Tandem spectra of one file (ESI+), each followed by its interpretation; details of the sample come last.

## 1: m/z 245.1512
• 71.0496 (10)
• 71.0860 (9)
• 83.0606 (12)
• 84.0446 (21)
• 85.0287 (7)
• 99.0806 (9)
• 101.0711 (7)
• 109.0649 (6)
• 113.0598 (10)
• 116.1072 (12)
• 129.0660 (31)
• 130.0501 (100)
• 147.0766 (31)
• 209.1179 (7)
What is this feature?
Likely hexanoylglutamine, CCCCCC(=O)NC(CCC(N)=O)C(=O)O or a close isomer (C11H20N2O4, [M+H]+). Estimated probability 0.84. Retention time: 125 s.
Ranked candidates for C11H20N2O4 [M+H]+: hexanoylglutamine, CCCCCC(=O)NC(CCC(N)=O)C(=O)O: 0.46; isocaproylglutamine, CC(C)CCC(=O)NC(CCC(N)=O)C(=O)O: 0.29; not listed: 0.25
Peaks: 147.0766 = C5H11N2O3+; 130.0501 = C5H8NO3+; 129.0660 = C5H9N2O2+; 116.1072 = C6H14NO+; 113.0598 = C6H9O2+; 109.0649 = C7H9O+; 101.0711 = C4H9N2O+; 99.0806 = C6H11O+; 85.0287 = C4H5O2+; 84.0446 = C4H6NO+; 83.0606 = C4H7N2+; 71.0860 = C5H11+; 71.0496 = C4H7O+

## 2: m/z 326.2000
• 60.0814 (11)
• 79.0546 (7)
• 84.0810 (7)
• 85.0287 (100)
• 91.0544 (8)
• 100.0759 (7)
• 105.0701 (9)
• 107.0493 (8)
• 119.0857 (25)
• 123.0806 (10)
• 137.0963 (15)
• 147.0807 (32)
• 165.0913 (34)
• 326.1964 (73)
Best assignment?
Ranked ion formulas (unconfirmed): C14H32NO5S+ 0.56. If C14H32NO5S+: peaks explained: 165.0913 C10H13O2+, 147.0807 C10H11O+, 137.0963 C9H13O+, 123.0806 C8H11O+, 119.0857 C9H11+, 107.0493 C7H7O+, 105.0701 C8H9+, 100.0759 C5H10NO+, 91.0544 C7H7+, 85.0287 C4H5O2+, 84.0810 C5H10N+, 79.0546 C6H7+, 60.0814 C3H10N+. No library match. Retention time: 126 s.

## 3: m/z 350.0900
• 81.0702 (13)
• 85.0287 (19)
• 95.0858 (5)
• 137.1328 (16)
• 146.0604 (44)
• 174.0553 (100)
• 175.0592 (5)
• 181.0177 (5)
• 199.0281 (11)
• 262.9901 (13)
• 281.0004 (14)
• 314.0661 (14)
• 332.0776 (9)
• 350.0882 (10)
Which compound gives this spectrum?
By mass alone: 137.1328 C10H17+, 95.0858 C7H11+, 85.0287 C4H5O2+, 81.0702 C6H9+. Ranked ion formulas (unconfirmed): C13H20NO8S+ 0.28. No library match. Retention time: 129 s.

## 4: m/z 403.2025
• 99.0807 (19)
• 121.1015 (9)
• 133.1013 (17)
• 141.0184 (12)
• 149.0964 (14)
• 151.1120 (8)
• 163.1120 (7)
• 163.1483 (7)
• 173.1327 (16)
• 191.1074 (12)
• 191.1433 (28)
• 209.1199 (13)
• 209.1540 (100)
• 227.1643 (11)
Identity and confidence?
By mass alone: 173.1327 C13H17+, 163.1483 C12H19+, 163.1120 C11H15O+, 151.1120 C10H15O+, 149.0964 C10H13O+, 133.1013 C10H13+, 121.1015 C9H13+, 99.0807 C6H11O+. Ranked ion formulas (unconfirmed): C23H32O4P+ 0.36; C25H27N2O3+ 0.32. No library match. Retention time: 129 s.

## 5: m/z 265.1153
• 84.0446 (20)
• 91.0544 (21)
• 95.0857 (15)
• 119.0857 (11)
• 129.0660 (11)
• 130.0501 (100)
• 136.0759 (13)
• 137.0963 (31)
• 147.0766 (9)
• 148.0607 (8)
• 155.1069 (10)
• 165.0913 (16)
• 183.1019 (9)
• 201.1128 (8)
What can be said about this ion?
By mass alone: 155.1069 C9H15O2+, 147.0766 C5H11N2O3+, 137.0963 C9H13O+, 136.0759 C8H10NO+, 130.0501 C5H8NO3+, 129.0660 C5H9N2O2+, 95.0857 C7H11+, 91.0544 C7H7+, 84.0446 C4H6NO+. Often a marker: 91.0544 (benzyl or tropylium), 84.0446 (glutamate or glutamine fragment); isomers are possible. Formula: undetermined. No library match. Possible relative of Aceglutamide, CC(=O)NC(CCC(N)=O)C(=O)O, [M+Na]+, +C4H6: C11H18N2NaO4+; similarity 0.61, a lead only. Retention time: 130 s.

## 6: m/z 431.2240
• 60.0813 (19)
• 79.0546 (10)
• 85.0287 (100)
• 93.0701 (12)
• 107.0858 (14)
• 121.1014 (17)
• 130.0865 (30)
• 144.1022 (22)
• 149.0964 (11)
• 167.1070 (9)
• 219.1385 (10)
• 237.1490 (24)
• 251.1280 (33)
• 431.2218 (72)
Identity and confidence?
Tentative composition C20H35N2O6S+. Estimated probability 0.59. Retention time: 135 s.
Peaks: 431.2218 = precursor; 251.1280 = C14H19O4+; 237.1490 = C14H21O3+; 219.1385 = C14H19O2+; 167.1070 = C10H15O2+; 149.0964 = C10H13O+; 144.1022 = C7H14NO2+; 130.0865 = C6H12NO2+; 121.1014 = C9H13+; 107.0858 = C8H11+; 93.0701 = C7H9+; 85.0287 = C4H5O2+; 79.0546 = C6H7+; 60.0813 = C3H10N+

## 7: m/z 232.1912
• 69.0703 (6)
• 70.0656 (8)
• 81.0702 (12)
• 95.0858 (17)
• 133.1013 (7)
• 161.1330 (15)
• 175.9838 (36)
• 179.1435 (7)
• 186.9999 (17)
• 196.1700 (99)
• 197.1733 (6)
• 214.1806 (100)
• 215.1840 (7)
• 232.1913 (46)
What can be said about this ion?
Ion C12H26NO3+, likely [M+H]+ of C12H25NO3; structure open. Estimated probability 0.80. Retention time: 141 s.
Peaks: 232.1913 = precursor; 214.1806 = C12H24NO2+; 196.1700 = C12H22NO+; 179.1435 = C12H19O+; 161.1330 = C12H17+; 133.1013 = C10H13+; 95.0858 = C7H11+; 81.0702 = C6H9+; 70.0656 = C4H8N+; 69.0703 = C5H9+

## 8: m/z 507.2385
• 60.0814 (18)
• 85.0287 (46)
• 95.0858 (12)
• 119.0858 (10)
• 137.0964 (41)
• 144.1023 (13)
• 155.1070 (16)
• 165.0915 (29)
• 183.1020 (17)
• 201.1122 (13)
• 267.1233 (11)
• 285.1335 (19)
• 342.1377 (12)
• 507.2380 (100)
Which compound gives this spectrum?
By mass alone: 155.1070 C9H15O2+, 144.1023 C7H14NO2+, 137.0964 C9H13O+, 119.0858 C9H11+, 95.0858 C7H11+, 85.0287 C4H5O2+, 60.0814 C3H10N+. Often a marker: 85.0287 (the acylcarnitine marker); isomers are possible. Formula: undetermined. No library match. Retention time: 141 s.

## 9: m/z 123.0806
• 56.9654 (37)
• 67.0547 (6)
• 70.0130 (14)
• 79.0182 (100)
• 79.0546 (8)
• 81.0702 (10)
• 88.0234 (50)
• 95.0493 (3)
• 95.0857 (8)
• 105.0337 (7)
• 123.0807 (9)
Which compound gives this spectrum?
The ion is C8H11O+. May be an in-source fragment. Some main peaks are unassigned, so the spectrum may be mixed. Retention time: 144 s.

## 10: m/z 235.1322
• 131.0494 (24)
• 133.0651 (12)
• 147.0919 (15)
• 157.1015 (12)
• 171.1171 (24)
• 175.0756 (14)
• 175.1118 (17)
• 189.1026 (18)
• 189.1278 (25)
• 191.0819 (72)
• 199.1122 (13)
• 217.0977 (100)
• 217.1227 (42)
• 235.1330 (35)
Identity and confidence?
The ion is C14H19O3+. Estimated probability 1.00. Retention time: 144 s.
Peaks: 235.1330 = precursor; 217.1227 = C14H17O2+; 199.1122 = C14H15O+; 189.1278 = C13H17O+; 175.1118 = C12H15O+; 175.0756 = C11H11O2+; 171.1171 = C13H15+; 157.1015 = C12H13+; 133.0651 = C9H9O+; 131.0494 = C9H7O+

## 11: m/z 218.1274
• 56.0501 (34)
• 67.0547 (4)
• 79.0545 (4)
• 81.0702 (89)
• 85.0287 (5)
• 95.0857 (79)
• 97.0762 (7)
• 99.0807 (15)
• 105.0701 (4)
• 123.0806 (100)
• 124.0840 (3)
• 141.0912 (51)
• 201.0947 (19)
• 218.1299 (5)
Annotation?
By mass alone: 141.0912 C8H13O2+, 123.0806 C8H11O+, 99.0807 C6H11O+, 97.0762 C5H9N2+, 95.0857 C7H11+, 81.0702 C6H9+, 56.0501 C3H6N+. Formula: undetermined. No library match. Retention time: 147 s.

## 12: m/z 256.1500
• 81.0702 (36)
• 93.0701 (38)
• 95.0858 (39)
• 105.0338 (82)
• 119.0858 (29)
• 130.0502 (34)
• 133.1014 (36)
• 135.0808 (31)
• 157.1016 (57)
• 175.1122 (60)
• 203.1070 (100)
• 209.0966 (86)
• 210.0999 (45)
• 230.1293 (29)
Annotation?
By mass alone: 135.0808 C9H11O+, 133.1014 C10H13+, 119.0858 C9H11+, 95.0858 C7H11+, 93.0701 C7H9+, 81.0702 C6H9+. Formula: undetermined. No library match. Retention time: 149 s.

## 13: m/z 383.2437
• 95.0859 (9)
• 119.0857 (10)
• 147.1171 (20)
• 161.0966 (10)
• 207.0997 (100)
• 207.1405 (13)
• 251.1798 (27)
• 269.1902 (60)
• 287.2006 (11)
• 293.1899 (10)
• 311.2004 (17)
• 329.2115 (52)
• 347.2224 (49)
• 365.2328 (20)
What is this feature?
Ion C21H35O6+, likely [M+H]+ of C21H34O6; structure open. This scan alone may not settle the call. Estimated probability 0.89. Retention time: 150 s.
Peaks: 365.2328 = C21H33O5+; 347.2224 = C21H31O4+; 329.2115 = C21H29O3+; 311.2004 = C21H27O2+; 293.1899 = C21H25O+; 287.2006 = C19H27O2+; 269.1902 = C19H25O+; 251.1798 = C19H23+; 161.0966 = C11H13O+; 147.1171 = C11H15+; 119.0857 = C9H11+; 95.0859 = C7H11+

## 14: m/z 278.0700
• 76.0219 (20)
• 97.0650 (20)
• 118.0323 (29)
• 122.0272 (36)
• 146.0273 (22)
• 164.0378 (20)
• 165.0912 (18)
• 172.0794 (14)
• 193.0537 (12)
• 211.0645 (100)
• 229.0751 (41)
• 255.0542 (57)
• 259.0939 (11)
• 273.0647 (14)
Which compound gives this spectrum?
Neutral losses: C5H8O4 to 146.0273. By mass alone: 97.0650 C6H9O+. Formula: undetermined. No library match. Retention time: 155 s.

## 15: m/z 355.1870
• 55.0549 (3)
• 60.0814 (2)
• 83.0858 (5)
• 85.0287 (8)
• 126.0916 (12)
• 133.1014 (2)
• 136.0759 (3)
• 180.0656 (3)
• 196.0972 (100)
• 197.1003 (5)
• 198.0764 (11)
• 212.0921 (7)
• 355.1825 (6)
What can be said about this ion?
Ranked ion formulas (unconfirmed): C17H27N2O6+ 0.63. If C17H27N2O6+: fragments: 212.0921 C10H14NO4+, 198.0764 C9H12NO4+, 196.0972 C10H14NO3+, 126.0916 C7H12NO+, 85.0287 C4H5O2+, 83.0858 C6H11+. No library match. Retention time: 156 s.

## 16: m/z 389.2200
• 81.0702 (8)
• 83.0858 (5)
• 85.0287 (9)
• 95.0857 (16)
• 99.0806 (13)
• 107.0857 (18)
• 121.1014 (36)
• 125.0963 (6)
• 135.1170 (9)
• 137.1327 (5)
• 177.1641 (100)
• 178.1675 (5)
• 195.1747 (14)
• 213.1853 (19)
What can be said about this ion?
Ion C19H33O8+, likely [M+H]+ of C19H32O8; structure open. Estimated probability 0.86. Retention time: 156 s.
Peaks: 213.1853 = C13H25O2+; 195.1747 = C13H23O+; 177.1641 = C13H21+; 137.1327 = C10H17+; 135.1170 = C10H15+; 125.0963 = C8H13O+; 121.1014 = C9H13+; 107.0857 = C8H11+; 99.0806 = C6H11O+; 95.0857 = C7H11+; 85.0287 = C4H5O2+; 83.0858 = C6H11+; 81.0702 = C6H9+

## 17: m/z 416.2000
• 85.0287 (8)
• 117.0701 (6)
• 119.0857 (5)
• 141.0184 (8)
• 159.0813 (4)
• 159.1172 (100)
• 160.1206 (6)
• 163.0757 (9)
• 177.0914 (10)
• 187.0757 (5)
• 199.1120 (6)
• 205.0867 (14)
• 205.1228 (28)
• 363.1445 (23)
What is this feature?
By mass alone: 159.1172 C12H15+, 117.0701 C9H9+, 85.0287 C4H5O2+. Ranked ion formulas (unconfirmed): C22H30N3O3S+ 0.28. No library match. Retention time: 159 s.

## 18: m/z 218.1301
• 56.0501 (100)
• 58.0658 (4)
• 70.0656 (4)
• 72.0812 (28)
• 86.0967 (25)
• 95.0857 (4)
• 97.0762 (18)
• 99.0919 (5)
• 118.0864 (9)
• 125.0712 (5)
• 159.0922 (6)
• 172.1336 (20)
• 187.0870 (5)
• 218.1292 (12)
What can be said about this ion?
Likely Noramidopyrine, CNc1c(C)n(C)n(-c2ccccc2)c1=O (C12H15N3O, [M+H]+). Estimated probability 0.73. Retention time: 160 s.
Ranked candidates for C12H15N3O [M+H]+: Noramidopyrine, CNc1c(C)n(C)n(-c2ccccc2)c1=O: 0.73; not listed: 0.27
Peaks: 218.1292 = precursor; 187.0870 = C11H11N2O+; 159.0922 = C10H11N2+; 125.0712 = C6H9N2O+; 99.0919 = C5H11N2+; 97.0762 = C5H9N2+; 95.0857 = C7H11+; 86.0967 = C5H12N+; 72.0812 = C4H10N+; 58.0658 = C3H8N+; 56.0501 = C3H6N+

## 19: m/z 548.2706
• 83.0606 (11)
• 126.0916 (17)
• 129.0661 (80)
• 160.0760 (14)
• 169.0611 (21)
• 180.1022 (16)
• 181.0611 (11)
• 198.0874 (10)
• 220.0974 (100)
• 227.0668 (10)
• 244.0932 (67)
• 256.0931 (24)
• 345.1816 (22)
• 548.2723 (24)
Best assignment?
By mass alone: 169.0611 C7H9N2O3+, 129.0661 C5H9N2O2+, 126.0916 C7H12NO+, 83.0606 C4H7N2+. Formula: undetermined. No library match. Retention time: 164 s.

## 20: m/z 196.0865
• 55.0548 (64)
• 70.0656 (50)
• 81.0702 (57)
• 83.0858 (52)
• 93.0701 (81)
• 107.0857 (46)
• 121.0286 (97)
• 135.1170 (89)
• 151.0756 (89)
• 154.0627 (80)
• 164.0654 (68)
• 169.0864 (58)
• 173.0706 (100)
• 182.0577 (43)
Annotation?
By mass alone: 93.0701 C7H9+, 70.0656 C4H8N+, 55.0548 C4H7+. Often a marker: 70.0656 (proline immonium); isomers are possible. Formula: undetermined. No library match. Retention time: 165 s.

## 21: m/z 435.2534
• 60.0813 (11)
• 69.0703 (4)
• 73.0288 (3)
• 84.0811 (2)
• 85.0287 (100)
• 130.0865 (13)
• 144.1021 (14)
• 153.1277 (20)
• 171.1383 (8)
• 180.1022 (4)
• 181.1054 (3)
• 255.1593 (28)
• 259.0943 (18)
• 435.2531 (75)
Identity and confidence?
By mass alone: 171.1383 C10H19O2+, 153.1277 C10H17O+, 144.1021 C7H14NO2+, 130.0865 C6H12NO2+, 85.0287 C4H5O2+, 60.0813 C3H10N+. Often a marker: 85.0287 (the acylcarnitine marker); isomers are possible. Formula: undetermined. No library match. Retention time: 171 s.

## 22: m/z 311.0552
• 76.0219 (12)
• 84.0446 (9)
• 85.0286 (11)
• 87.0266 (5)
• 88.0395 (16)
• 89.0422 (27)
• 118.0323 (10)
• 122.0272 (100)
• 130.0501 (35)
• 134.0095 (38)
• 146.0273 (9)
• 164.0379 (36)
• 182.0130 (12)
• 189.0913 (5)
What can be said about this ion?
Tentatively CSCCCNC(=S)SCC(NC(C)=O)C(=O)O (C10H18N2O3S3, [M+H]+). Likely class: Carboxylic acids and derivatives. Estimated probability 0.63. Retention time: 177 s.
Ranked candidates for C10H18N2O3S3 [M+H]+: CSCCCNC(=S)SCC(NC(C)=O)C(=O)O: 0.63; not listed: 0.37
Peaks: 182.0130 = C5H12NS3+; 164.0379 = C5H10NO3S+; 146.0273 = C5H8NO2S+; 134.0095 = C4H8NS2+; 130.0501 = C5H8NO3+; 122.0272 = C3H8NO2S+; 118.0323 = C4H8NOS+; 89.0422 = C4H9S+; 88.0395 = C3H6NO2+; 87.0266 = C4H7S+; 85.0286 = C4H5O2+; 84.0446 = C4H6NO+; 76.0219 = C2H6NS+

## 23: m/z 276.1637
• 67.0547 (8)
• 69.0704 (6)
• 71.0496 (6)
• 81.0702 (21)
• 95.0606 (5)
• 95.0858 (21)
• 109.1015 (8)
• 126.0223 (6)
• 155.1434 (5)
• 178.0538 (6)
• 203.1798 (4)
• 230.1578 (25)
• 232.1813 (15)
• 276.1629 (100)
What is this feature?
Neutral losses: CH2O2 to 230.1578. Ranked ion formulas (unconfirmed): C13H26NO3S+ 0.78. The first would be C13H25NO3S as [M+H]+. If C13H26NO3S+: fragment formulas: 230.1578 C12H24NOS+, 178.0538 C6H12NO3S+, 155.1434 C10H19O+, 126.0223 C2H8NO3S+, 109.1015 C8H13+, 95.0858 C7H11+, 81.0702 C6H9+, 71.0496 C4H7O+, 69.0704 C5H9+, 67.0547 C5H7+. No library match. Retention time: 178 s.

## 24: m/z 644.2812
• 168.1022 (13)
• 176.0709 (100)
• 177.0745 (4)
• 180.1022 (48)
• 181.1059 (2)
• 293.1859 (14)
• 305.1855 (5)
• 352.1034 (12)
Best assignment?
Ranked ion formulas (unconfirmed): C32H42N3O11+ 0.11. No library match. Retention time: 192 s.

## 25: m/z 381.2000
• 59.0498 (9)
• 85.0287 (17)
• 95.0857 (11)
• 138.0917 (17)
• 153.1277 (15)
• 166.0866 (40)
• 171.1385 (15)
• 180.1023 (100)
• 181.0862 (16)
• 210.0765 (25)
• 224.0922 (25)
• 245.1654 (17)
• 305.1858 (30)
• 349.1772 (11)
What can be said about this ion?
By mass alone: 171.1385 C10H19O2+, 153.1277 C10H17O+, 138.0917 C8H12NO+, 95.0857 C7H11+, 85.0287 C4H5O2+, 59.0498 C3H7O+. Ranked ion formulas (unconfirmed): C17H30N2NaO6+ 0.11. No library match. Retention time: 194 s.

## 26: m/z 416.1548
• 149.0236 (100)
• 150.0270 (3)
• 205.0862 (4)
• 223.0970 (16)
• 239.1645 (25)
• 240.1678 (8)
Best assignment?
Tentatively CCCCOC(=O)c1ccccc1C(=O)OC1OC(C(=O)O)C(O)C(O)C1O or a related isomer (C18H22O10, [M+NH4]+). Likely class: Organooxygen compounds. Estimated probability 0.68. Retention time: 196 s.
Ranked candidates for C18H22O10 [M+NH4]+: CCCCOC(=O)c1ccccc1C(=O)OC1OC(C(=O)O)C(O)C(O)C1O: 0.68; not listed: 0.32
Peaks: 239.1645 = C14H23O3+; 223.0970 = C12H15O4+; 205.0862 = C12H13O3+; 149.0236 = C8H5O3+

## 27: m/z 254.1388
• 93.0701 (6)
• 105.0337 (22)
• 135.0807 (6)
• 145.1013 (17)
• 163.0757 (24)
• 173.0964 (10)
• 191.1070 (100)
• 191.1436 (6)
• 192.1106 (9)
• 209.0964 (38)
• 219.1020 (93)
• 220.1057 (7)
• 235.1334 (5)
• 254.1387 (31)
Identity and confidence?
Likely Ibuprofen carboxy acid, CC(Cc1ccc(C(C)C(=O)O)cc1)C(=O)O (C13H16O4, [M+NH4]+). Estimated probability 0.75. Retention time: 198 s.
Ranked candidates for C13H16O4 [M+NH4]+: Ibuprofen carboxy acid, CC(Cc1ccc(C(C)C(=O)O)cc1)C(=O)O: 0.75; not listed: 0.25
Peaks: 254.1387 = precursor; 219.1020 = C13H15O3+; 191.1070 = C12H15O2+; 173.0964 = C12H13O+; 163.0757 = C10H11O2+; 145.1013 = C11H13+; 135.0807 = C9H11O+; 105.0337 = C7H5O+; 93.0701 = C7H9+

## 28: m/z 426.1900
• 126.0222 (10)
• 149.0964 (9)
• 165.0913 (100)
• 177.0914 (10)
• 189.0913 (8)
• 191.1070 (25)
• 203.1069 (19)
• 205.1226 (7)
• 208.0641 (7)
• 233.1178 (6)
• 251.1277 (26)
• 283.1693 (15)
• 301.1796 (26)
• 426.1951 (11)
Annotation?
By mass alone: 149.0964 C10H13O+. Ranked ion formulas (unconfirmed): C17H33NO9P+ 0.40. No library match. Retention time: 200 s.

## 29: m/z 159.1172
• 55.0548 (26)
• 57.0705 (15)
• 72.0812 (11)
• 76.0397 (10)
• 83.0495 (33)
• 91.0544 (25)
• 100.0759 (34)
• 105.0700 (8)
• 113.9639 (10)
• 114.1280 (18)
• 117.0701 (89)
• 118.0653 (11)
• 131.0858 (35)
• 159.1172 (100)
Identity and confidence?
Tentative composition C12H15+. Estimated probability 0.80. Retention time: 202 s.
Peaks: 159.1172 = precursor; 131.0858 = C10H11+; 117.0701 = C9H9+; 105.0700 = C8H9+; 91.0544 = C7H7+; 57.0705 = C4H9+; 55.0548 = C4H7+

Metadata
Species: Homo sapiens
MS platform: Q Exactive
Preparation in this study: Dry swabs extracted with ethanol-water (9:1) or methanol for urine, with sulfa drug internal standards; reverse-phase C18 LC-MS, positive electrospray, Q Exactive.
Sample metadata: material: urine; clinical group: healthy; extract: methanol; method: C18 positive ESI, Q Exactive
Dataset: Amerindians UrbanizationGradient
